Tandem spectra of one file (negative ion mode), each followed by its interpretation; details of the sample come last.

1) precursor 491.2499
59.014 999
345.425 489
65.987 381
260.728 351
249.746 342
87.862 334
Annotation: Ion formula probably C23H39O11-. This ion alone may not settle the call. Some main peaks are unassigned, so the spectrum may be mixed. The spectrum may be mixed. Observed at 19.2 min. CE 30.

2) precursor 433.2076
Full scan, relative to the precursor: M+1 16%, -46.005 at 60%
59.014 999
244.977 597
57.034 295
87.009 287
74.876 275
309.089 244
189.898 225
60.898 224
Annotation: Ion formula probably C20H33O10-. This scan alone may not settle the call. (p = 0.85). Observed at 19.2 min. CE 30.
Assigned peaks: 57.034 = C3H5O-; 59.014 = C2H3O2-; 87.009 = C3H3O3-

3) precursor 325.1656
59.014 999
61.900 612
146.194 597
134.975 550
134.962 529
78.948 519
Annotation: Ion formula probably C17H25O6-. This ion alone may not settle the call. The spectrum may be mixed. Observed at 19.1 min. CE 30.

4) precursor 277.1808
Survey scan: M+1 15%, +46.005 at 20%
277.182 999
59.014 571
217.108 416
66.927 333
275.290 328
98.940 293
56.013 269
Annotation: Ion formula probably C17H25O3-. Some main peaks are unassigned, so the spectrum may be mixed. Observed at 19.1 min. CE 30.

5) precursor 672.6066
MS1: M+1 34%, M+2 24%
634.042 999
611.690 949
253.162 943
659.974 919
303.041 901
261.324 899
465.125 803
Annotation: Composition C41H83ClNO3-; not identified further. This ion alone may not settle the call. Some main peaks are unassigned, so the spectrum may be mixed. Observed at 19.1 min. CE 30.

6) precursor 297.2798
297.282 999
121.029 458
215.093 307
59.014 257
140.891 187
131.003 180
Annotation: Ion formula probably C19H37O2-. The spectrum may be mixed. Observed at 19.1 min. CE 30.

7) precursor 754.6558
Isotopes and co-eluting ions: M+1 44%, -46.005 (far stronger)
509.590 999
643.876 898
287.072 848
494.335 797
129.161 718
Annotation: Ion formula probably C45H88NO7-. This ion alone may not settle the call. Some main peaks are unassigned, so the spectrum may be mixed. Observed at 19.2 min. CE 30.

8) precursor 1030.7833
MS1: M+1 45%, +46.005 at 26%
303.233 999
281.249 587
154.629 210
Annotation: Ion formula probably C61H109NO9P-. (p = 0.66). Observed at 19.1 min. CE 30.
Assigned peaks: 281.249 = C18H33O2-; 303.233 = C20H31O2-

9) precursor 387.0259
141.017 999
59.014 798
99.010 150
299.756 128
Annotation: Likely salt cluster ion: C10H15O10Na4-. This scan alone may not settle the call. (p = 0.86) The spectrum may be mixed. Observed at 19.2 min. CE 30.

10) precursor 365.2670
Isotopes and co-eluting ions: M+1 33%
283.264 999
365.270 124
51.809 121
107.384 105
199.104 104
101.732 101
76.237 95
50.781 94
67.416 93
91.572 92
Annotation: Ion formula probably C20H38NaO4-. This ion alone may not settle the call. (p = 0.66). Observed at 19.1 min. CE 30.
Assigned peaks: 283.264 = C18H35O2- (loss of C2H3NaO2); 365.270 = C20H38NaO4- precursor

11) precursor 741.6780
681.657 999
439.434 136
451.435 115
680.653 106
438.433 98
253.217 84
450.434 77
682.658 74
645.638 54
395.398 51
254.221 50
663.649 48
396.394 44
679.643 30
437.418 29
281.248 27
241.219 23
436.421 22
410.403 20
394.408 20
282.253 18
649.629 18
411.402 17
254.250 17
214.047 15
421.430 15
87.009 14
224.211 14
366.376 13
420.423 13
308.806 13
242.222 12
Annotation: Ion formula probably C45H90NO6-. What was isolated is the M+1 isotope of that ion. The spectrum may be mixed. Observed at 19.2 min. CE 30.

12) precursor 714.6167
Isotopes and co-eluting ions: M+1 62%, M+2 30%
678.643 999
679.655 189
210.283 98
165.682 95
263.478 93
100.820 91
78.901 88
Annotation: Composition C43H85ClNO4-; not identified further. This ion alone may not settle the call. Observed at 19.1 min. CE 30.

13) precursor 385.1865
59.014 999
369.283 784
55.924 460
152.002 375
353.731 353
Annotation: Ion formula probably C19H29O8-. This scan alone may not settle the call. Some main peaks are unassigned, so the spectrum may be mixed. The spectrum may be mixed. Observed at 19.1 min. CE 30.

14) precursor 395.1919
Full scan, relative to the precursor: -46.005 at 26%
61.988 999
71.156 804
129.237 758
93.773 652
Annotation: Ion formula probably C17H31O10-. This ion alone may not settle the call. Some main peaks are unassigned, so the spectrum may be mixed. Observed at 19.2 min. CE 30.

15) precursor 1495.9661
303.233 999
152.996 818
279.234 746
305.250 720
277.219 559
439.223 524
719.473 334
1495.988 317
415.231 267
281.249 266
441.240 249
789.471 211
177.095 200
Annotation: Ion formula probably C85H141O17P2-. Likely class: Glycerophospholipids. (p = 0.63). Observed at 19.1 min. CE 30.
Assigned peaks: 152.996 = C3H6O5P-; 279.234 = C18H31O2-; 281.249 = C18H33O2-; 303.233 = C20H31O2-; 439.223 = C16H41O9P2-; 441.240 = C23H38O6P-

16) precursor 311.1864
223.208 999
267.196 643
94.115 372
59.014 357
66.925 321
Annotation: Ion formula probably C17H27O5-. This scan alone may not settle the call. The spectrum may be mixed. Observed at 19.2 min. CE 30.

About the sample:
Source: Caenorhabditis elegans
Acquired on: Thermo Orbitrap ID-X Tribrid
Study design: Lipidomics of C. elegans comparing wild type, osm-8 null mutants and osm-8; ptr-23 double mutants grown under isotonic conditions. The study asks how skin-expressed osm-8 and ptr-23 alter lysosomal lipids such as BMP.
Material: whole worms (day 1 adults)
Medium: NGM plates with OP50, 51 mM NaCl
Method: negative mode lipidomics, C18
Time: day 1 adult
Genotype: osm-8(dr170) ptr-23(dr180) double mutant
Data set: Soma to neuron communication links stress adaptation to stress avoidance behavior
